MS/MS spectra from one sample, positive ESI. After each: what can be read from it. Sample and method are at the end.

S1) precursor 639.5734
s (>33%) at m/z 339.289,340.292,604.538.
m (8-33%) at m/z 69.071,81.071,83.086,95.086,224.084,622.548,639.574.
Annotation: Fragments with one fitting formula: 95.086 C7H11+, 83.086 C6H11+, 81.071 C6H9+, 69.071 C5H9+. Energy setting: 25.

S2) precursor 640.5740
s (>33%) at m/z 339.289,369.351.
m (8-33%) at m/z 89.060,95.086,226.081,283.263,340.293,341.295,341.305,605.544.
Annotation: Unknown. Energy setting: 25.

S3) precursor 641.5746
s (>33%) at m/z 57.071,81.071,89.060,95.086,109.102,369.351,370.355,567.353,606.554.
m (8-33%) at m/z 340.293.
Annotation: Fragments with one fitting formula: 109.102 C8H13+, 95.086 C7H11+, 89.060 C4H9O2+, 81.071 C6H9+. Energy setting: 25.

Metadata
Source: Mus musculus
Acquired on: Thermo Q Exactive Plus Orbitrap
This injection: treatment: vehicle (PBS); material: liver; time: 12 weeks; condition: PBS; chromatography: None (Direct infusion); sample source: Liver
Data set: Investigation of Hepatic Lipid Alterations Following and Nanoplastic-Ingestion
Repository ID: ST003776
